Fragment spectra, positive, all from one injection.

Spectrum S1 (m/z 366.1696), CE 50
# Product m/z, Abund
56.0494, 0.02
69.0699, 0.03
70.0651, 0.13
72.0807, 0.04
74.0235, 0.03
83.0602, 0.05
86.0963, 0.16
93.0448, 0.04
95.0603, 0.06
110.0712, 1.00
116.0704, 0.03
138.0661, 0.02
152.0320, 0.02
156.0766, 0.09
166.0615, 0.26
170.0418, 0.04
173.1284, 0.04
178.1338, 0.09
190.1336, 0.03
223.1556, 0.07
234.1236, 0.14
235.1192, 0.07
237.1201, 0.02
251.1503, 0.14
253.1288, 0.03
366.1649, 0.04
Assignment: Tentative composition C14H28N3O6S+. Another ion of the same compound would help confirm this. Confidence 0.71. The spectrum may be mixed. Retention time: 8.8 min.
Peaks:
  m/z 70.0651 C4H8N+
  m/z 83.0602 C4H7N2+
  m/z 86.0963 C5H12N+
  m/z 95.0603 C5H7N2+
  m/z 110.0712 C5H8N3+
  m/z 156.0766 C6H10N3O2+
  m/z 166.0615 C7H8N3O2+
  m/z 178.1338 C10H16N3+ loss of C4H12O6S
  m/z 234.1236 C12H16N3O2+ loss of C2H12O4S
  m/z 366.1649 C14H28N3O6S+ precursor

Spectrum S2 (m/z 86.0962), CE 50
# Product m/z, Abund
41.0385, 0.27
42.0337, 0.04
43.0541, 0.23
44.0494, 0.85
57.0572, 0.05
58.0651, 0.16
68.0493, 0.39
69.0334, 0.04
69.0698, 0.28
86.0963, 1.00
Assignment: Ion C5H12N+, likely [M+H]+ of C5H11N; structure open. Confidence 0.72. Retention time: 8.8 min.
Candidates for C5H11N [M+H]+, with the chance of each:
  pentan-2-imine, CCCC(C)=N, p=13%
  2-methylbutan-1-imine, CCC(C)C=N, p=3%
  something else, p=84%
Peaks:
  m/z 41.0385 C3H5+ loss of C2H7N
  m/z 42.0337 C2H4N+ loss of C3H8
  m/z 43.0541 C3H7+ loss of C2H5N
  m/z 44.0494 C2H6N+ loss of C3H6
  m/z 58.0651 C3H8N+ loss of C2H4
  m/z 69.0698 C5H9+ loss of NH3
  m/z 86.0963 C5H12N+ precursor

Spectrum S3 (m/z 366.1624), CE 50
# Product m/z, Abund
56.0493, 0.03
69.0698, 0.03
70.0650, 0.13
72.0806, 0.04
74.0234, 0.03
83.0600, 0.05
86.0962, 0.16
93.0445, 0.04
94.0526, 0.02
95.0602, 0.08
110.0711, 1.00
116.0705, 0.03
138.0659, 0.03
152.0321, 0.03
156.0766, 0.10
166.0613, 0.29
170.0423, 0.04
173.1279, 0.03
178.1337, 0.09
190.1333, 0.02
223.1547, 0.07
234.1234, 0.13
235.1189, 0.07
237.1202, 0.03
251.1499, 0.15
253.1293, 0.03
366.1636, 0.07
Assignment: [M+Na]+ of C15H25N3O6; a weak lead is Pro-Val-Glu, CC(C)C(NC(=O)C1CCCN1)C(=O)NC(CCC(=O)O)C(=O)O or something close to it. Confidence 0.51. The spectrum may be mixed. Retention time: 8.8 min.
Candidates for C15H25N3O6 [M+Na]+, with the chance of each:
  Pro-Val-Glu, CC(C)C(NC(=O)C1CCCN1)C(=O)NC(CCC(=O)O)C(=O)O, p=37%
  something else, p=63%
Peaks:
  m/z 70.0650 C4H8N+
  m/z 83.0600 C4H7N2+
  m/z 86.0962 C5H12N+
  m/z 95.0602 C5H7N2+
  m/z 110.0711 C5H8N3+
  m/z 156.0766 C6H10N3O2+
  m/z 166.0613 C7H8N3O2+
  m/z 170.0423 C5H9NNaO4+ loss of C10H16N2O2
  m/z 178.1337 C10H16N3+ loss of C5H9NaO6
  m/z 223.1547 C10H23O5+ loss of C5H2N3NaO
  m/z 234.1234 C12H16N3O2+ loss of C3H9NaO4
  m/z 366.1636 C15H25N3NaO6+ precursor

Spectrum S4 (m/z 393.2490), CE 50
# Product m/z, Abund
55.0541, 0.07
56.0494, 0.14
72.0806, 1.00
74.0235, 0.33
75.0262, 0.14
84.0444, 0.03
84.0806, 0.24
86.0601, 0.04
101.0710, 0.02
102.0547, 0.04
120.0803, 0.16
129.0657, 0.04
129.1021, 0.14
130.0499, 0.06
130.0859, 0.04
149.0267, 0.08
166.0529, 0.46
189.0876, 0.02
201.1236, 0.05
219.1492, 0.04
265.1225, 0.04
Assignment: [M+H]+ of C20H32N4O4; a weak lead is phenylalanylvalyllysine, CC(C)C(NC(=O)C(N)Cc1ccccc1)C(=O)NC(CCCCN)C(=O)O or something close to it. Class: Polypeptides. Confidence 0.52. The spectrum may be mixed. Retention time: 8.8 min.
Candidates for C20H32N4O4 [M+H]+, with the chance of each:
  valylphenylalanyllysine, CC(C)C(N)C(=O)NC(Cc1ccccc1)C(=O)NC(CCCCN)C(=O)O, p=10%
  phenylalanylvalyllysine, CC(C)C(NC(=O)C(N)Cc1ccccc1)C(=O)NC(CCCCN)C(=O)O, p=5%
  something else, p=85%
Peaks:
  m/z 55.0541 C4H7+
  m/z 56.0494 C3H6N+
  m/z 72.0806 C4H10N+
  m/z 74.0235 C2H4NO2+
  m/z 84.0806 C5H10N+
  m/z 86.0601 C4H8NO+
  m/z 120.0803 C8H10N+
  m/z 129.1021 C6H13N2O+
  m/z 130.0499 C5H8NO3+
  m/z 166.0529 C11H6N2+•
  m/z 201.1236 C9H17N2O3+ loss of C11H16N2O

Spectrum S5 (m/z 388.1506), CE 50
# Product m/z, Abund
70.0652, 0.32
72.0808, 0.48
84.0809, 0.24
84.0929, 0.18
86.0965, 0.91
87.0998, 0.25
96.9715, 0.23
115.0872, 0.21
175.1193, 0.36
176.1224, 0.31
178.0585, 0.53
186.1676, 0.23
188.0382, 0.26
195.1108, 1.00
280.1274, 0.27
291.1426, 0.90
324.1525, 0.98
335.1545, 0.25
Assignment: Ion C14H27N3NaO6S+, likely [M+Na]+ of C14H27N3O6S; structure open. A better scan would help confirm this. Confidence 0.86. The spectrum may be mixed. Retention time: 8.8 min.
Peaks:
  m/z 70.0652 C4H8N+
  m/z 72.0808 C4H10N+
  m/z 84.0809 C5H10N+
  m/z 86.0965 C5H12N+
  m/z 96.9715 C2H2NaOS+
  m/z 115.0872 C5H11N2O+
  m/z 178.0585 C6H9N3NaO2+
  m/z 188.0382 C7H10NO3S+
  m/z 195.1108 C8H16N2NaO2+ loss of C6H11NO4S
  m/z 324.1525 C13H23N3NaO5+ loss of CH4OS

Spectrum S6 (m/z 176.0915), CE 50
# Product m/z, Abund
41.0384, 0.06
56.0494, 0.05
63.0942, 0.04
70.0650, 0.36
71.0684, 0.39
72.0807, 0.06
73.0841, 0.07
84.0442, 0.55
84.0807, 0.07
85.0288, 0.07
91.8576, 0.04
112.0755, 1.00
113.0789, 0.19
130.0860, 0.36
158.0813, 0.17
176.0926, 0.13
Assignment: [M+H]+ of C7H13NO4; best candidate, uncertain: 2-(ethylamino)pentanedioic acid, CCNC(CCC(=O)O)C(=O)O. Class: Carboxylic acids and derivatives. Confidence 0.52. Retention time: 8.8 min.
Candidates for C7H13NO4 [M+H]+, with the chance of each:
  2-(ethylamino)pentanedioic acid, CCNC(CCC(=O)O)C(=O)O, p=52%
  something else, p=48%
Peaks:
  m/z 41.0384 C3H5+ loss of C4H9NO4
  m/z 56.0494 C3H6N+ loss of C4H8O4
  m/z 70.0650 C4H8N+ loss of C3H6O4
  m/z 72.0807 C4H10N+ loss of C3H4O4
  m/z 84.0442 C4H6NO+ loss of C3H8O3
  m/z 84.0807 C5H10N+ loss of C2H4O4
  m/z 85.0288 C4H5O2+ loss of C3H9NO2
  m/z 112.0755 C6H10NO+ loss of CH2O2 + H2O
  m/z 130.0860 C6H12NO2+ loss of CH2O2
  m/z 158.0813 C7H12NO3+ loss of H2O
  m/z 176.0926 C7H14NO4+ precursor

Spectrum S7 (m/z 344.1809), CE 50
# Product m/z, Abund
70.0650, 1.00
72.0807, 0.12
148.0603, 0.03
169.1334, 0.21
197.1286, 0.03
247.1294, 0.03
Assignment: Likely Pro-Val-Glu, CC(C)C(NC(=O)C1CCCN1)C(=O)NC(CCC(=O)O)C(=O)O or a close isomer (C15H25N3O6, [M+H]+). Confidence 0.73. Retention time: 8.8 min.
Candidates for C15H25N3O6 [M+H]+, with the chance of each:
  Pro-Val-Glu, CC(C)C(NC(=O)C1CCCN1)C(=O)NC(CCC(=O)O)C(=O)O, p=73%
  something else, p=27%
Peaks:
  m/z 70.0650 C4H8N+
  m/z 72.0807 C4H10N+
  m/z 169.1334 C9H17N2O+ loss of C6H9NO5

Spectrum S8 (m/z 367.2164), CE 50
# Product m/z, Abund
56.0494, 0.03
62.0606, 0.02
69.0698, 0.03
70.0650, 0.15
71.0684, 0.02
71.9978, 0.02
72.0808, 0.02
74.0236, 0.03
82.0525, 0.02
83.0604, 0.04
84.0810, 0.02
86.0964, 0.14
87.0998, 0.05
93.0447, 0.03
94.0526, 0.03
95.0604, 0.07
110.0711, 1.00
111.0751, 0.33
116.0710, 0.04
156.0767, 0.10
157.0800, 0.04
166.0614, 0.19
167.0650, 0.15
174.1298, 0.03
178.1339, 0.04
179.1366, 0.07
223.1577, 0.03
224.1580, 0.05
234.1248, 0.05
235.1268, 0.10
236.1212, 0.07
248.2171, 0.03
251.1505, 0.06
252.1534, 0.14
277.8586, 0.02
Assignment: Ion C17H28N5O4+, likely [M+H]+ of C17H27N5O4; structure open. What was isolated is the M+1 isotope of that ion. Confidence 0.93. Retention time: 8.9 min.

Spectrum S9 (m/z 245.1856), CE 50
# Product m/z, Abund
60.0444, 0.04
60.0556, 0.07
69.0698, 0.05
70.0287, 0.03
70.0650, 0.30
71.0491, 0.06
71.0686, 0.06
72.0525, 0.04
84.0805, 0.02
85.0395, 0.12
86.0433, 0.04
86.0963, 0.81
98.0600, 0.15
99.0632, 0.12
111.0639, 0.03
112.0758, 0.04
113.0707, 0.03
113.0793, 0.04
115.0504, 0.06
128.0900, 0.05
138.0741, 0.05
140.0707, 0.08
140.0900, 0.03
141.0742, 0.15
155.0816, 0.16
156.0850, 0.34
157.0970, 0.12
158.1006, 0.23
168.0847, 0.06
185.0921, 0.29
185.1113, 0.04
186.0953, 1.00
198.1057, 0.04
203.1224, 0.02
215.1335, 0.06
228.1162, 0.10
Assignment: Ion C12H25N2O3+, likely [M+H]+ of C12H24N2O3; structure open. Some main peaks are unassigned, so the spectrum may be mixed. The spectrum may be mixed. Retention time: 8.9 min.

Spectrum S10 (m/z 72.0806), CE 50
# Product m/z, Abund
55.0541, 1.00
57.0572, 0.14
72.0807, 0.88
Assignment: Composition C4H10N+; not identified further. Possibly formed in the source. Confidence 1.00. Retention time: 8.9 min.
Peaks:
  m/z 55.0541 C4H7+ loss of NH3
  m/z 72.0807 C4H10N+ precursor

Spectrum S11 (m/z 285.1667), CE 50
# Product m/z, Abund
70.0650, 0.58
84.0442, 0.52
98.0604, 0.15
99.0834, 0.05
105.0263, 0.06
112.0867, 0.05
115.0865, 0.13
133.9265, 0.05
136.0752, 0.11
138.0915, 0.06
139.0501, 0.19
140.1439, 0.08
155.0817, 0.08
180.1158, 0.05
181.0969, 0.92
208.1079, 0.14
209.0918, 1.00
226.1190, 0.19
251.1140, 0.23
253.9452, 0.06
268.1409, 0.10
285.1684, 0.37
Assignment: Ion C11H21N6O3+, likely [M+H]+ of C11H20N6O3; structure open. Class: Carboxylic acids and derivatives. Confidence 0.86. Retention time: 8.9 min.
Candidates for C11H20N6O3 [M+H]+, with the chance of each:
  N=C(N)NCCCC1NC(=O)C(CCC(N)=O)NC1=O (in silico), p=14%
  something else, p=86%
Peaks:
  m/z 70.0650 C4H8N+
  m/z 84.0442 C4H6NO+
  m/z 98.0604 C5H8NO+ loss of C6H13N5O2
  m/z 112.0867 C5H10N3+ loss of C6H11N3O3
  m/z 115.0865 C5H11N2O+ loss of C6H10N4O2
  m/z 136.0752 C8H10NO+ loss of C3H11N5O2
  m/z 138.0915 C8H12NO+ loss of C3H9N5O2
  m/z 139.0501 C6H7N2O2+ loss of C5H14N4O
  m/z 155.0817 C7H11N2O2+ loss of C4H10N4O
  m/z 181.0969 C9H13N2O2+ loss of C2H8N4O
  m/z 208.1079 C10H14N3O2+ loss of CH7N3O
  m/z 226.1190 C10H16N3O3+ loss of CH5N3
  m/z 268.1409 C11H18N5O3+ loss of NH3
  m/z 285.1684 C11H21N6O3+ precursor

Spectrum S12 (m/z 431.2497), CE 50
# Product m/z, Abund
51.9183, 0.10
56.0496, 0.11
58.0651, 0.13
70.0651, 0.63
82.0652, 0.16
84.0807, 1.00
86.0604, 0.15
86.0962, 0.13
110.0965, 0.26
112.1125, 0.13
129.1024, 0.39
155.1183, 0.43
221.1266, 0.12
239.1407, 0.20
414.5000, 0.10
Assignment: Tentative composition C19H35N4O7+. Confidence 0.57. Retention time: 8.9 min.
Peaks:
  m/z 56.0496 C3H6N+
  m/z 58.0651 C3H8N+
  m/z 70.0651 C4H8N+
  m/z 82.0652 C5H8N+
  m/z 84.0807 C5H10N+
  m/z 86.0604 C4H8NO+
  m/z 86.0962 C5H12N+
  m/z 110.0965 C7H12N+
  m/z 112.1125 C7H14N+
  m/z 129.1024 C6H13N2O+
  m/z 155.1183 C8H15N2O+

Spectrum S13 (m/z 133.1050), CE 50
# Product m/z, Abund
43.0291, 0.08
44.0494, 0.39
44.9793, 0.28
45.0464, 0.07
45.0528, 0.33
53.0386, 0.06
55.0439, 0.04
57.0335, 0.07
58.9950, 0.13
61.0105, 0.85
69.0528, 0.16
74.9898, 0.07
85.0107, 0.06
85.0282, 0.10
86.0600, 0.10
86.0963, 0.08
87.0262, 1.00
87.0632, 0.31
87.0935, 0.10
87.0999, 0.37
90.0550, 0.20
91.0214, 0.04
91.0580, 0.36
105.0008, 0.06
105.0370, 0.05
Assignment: Composition C6H14NO2+; not identified further. What was isolated is the M+1 isotope of that ion. The spectrum may be mixed. Retention time: 8.9 min.

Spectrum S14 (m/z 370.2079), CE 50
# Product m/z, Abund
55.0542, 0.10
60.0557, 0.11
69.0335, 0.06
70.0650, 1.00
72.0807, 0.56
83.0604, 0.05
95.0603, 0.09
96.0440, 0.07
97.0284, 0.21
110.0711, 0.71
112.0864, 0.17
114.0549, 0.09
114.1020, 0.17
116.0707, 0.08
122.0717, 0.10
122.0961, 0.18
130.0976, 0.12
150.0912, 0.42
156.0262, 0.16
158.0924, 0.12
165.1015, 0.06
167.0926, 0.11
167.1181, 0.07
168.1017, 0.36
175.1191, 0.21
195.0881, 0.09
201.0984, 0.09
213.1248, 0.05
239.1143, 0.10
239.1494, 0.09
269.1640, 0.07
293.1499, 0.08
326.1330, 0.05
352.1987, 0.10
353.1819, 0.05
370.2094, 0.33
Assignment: Tentative composition C16H28N5O5+. Confidence 0.61. Retention time: 8.9 min.
Peaks:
  m/z 55.0542 C4H7+
  m/z 69.0335 C4H5O+
  m/z 70.0650 C4H8N+
  m/z 72.0807 C4H10N+
  m/z 83.0604 C4H7N2+
  m/z 95.0603 C5H7N2+
  m/z 96.0440 C5H6NO+
  m/z 97.0284 C5H5O2+
  m/z 110.0711 C5H8N3+
  m/z 112.0864 C5H10N3+
  m/z 114.0549 C5H8NO2+
  m/z 114.1020 C5H12N3+
  m/z 116.0707 C5H10NO2+
  m/z 122.0717 C6H8N3+
  m/z 122.0961 C8H12N+
  m/z 130.0976 C5H12N3O+
  m/z 150.0912 C9H12NO+
  m/z 158.0924 C6H12N3O2+
  m/z 165.1015 C9H13N2O+
  m/z 167.0926 C7H11N4O+
  m/z 167.1181 C9H15N2O+
  m/z 168.1017 C9H14NO2+
  m/z 175.1191 C6H15N4O2+ loss of C10H13NO3
  m/z 195.0881 C8H11N4O2+ loss of C8H17NO3
  m/z 201.0984 C7H13N4O3+ loss of C9H15NO2
  m/z 239.1143 C10H15N4O3+ loss of C6H13NO2
  m/z 239.1494 C11H19N4O2+ loss of C5H9NO3
  m/z 293.1499 C15H21N2O4+ loss of CH7N3O
  m/z 353.1819 C16H25N4O5+ loss of NH3
  m/z 370.2094 C16H28N5O5+ precursor

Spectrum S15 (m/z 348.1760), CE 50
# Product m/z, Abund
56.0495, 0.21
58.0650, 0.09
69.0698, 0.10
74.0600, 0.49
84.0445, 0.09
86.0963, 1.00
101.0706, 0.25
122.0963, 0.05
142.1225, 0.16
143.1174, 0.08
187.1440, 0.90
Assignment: [M+H]+ of C14H25N3O7; a weak lead is Thr-Ile-Asp, CCC(C)C(NC(=O)C(N)C(C)O)C(=O)NC(CC(=O)O)C(=O)O or something close to it. Class: Polypeptides. Confidence 0.59. Retention time: 8.9 min.
Candidates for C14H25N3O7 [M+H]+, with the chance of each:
  Thr-Ile-Asp, CCC(C)C(NC(=O)C(N)C(C)O)C(=O)NC(CC(=O)O)C(=O)O, p=59%
  Thr-Leu-Asp, CC(C)CC(NC(=O)C(N)C(C)O)C(=O)NC(CC(=O)O)C(=O)O, p=3%
  something else, p=38%
Peaks:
  m/z 56.0495 C3H6N+
  m/z 58.0650 C3H8N+
  m/z 69.0698 C5H9+
  m/z 74.0600 C3H8NO+
  m/z 84.0445 C4H6NO+
  m/z 86.0963 C5H12N+
  m/z 101.0706 C4H9N2O+
  m/z 122.0963 C8H12N+
  m/z 142.1225 C8H16NO+
  m/z 143.1174 C7H15N2O+
  m/z 187.1440 C9H19N2O2+ loss of C5H7NO5

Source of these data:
Source: Escherichia coli
Mass spectrometer: Thermo Orbitrap Exploris 240
Strain: clinical isolate
Time: 0 h
Material: culture supernatant
Dose: 4x MIC
Dataset: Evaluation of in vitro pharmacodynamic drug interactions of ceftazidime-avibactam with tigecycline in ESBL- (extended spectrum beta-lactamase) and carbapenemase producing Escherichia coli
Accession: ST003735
